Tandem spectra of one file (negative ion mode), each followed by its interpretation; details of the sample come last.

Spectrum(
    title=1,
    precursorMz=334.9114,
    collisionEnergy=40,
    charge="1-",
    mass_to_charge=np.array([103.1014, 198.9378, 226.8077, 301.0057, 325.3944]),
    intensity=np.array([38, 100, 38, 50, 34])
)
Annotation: Likely inorganic or metal-containing ion. A better scan would help confirm this. (p = 0.78). tR 0.8 min.

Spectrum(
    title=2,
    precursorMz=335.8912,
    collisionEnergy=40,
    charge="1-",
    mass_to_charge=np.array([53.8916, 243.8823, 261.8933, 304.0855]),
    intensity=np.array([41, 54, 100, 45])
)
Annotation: Likely inorganic or metal-containing ion. (p = 0.65). tR 0.8 min.

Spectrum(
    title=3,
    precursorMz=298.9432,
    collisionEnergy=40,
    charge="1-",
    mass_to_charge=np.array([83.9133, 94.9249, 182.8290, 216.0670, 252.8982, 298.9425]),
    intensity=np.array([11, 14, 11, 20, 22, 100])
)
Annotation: Likely inorganic or metal-containing ion. (p = 0.65). tR 0.8 min.

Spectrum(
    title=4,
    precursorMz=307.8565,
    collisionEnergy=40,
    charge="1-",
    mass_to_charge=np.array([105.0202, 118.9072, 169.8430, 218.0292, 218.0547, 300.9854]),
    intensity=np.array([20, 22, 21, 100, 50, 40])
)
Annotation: Tentative composition C7H4Br2NO3-. A better scan would help confirm this. Much of the strong signal is not assigned to this ion. The spectrum may be mixed. tR 0.8 min.

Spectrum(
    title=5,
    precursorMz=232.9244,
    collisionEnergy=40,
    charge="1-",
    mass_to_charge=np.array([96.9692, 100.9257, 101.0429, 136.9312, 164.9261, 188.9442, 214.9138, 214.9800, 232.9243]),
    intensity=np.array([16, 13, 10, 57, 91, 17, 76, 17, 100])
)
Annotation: Likely inorganic or metal-containing ion. (p = 0.80) The spectrum may be mixed. tR 0.8 min.

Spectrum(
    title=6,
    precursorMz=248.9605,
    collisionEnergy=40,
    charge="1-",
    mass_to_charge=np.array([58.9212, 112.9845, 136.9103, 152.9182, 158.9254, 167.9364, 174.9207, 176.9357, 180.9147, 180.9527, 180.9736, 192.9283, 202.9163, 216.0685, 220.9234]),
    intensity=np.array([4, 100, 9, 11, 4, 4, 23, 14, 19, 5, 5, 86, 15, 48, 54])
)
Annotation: Likely inorganic or metal-containing ion. (p = 0.80) The spectrum may be mixed. tR 0.8 min.

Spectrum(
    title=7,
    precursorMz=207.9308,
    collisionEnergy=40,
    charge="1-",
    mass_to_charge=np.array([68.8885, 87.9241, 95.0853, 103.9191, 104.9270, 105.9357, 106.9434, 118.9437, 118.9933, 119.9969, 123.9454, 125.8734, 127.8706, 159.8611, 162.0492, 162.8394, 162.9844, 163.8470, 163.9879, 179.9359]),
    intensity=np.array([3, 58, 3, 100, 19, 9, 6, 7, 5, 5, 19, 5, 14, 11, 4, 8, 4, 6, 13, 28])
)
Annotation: Likely inorganic or metal-containing ion. (p = 0.80). tR 0.8 min.

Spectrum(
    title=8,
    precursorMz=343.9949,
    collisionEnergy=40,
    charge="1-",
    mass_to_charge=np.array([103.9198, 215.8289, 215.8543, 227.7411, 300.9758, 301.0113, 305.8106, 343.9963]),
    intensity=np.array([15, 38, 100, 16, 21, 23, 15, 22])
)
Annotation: Likely inorganic or metal-containing ion. (p = 0.65). tR 0.8 min.

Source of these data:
Species: Triticum aestivum
Instrument: Thermo Q Exactive HF-X Orbitrap
Sample: strain: Zhoumai 22; method: negative polarity, C18; material: grain; extract: 80% methanol; cultivar: ZM22; chromatography: Reversed phase; Thermo Hypersil GOLD C18 (100 x 2.1mm, 1.9um)
Project: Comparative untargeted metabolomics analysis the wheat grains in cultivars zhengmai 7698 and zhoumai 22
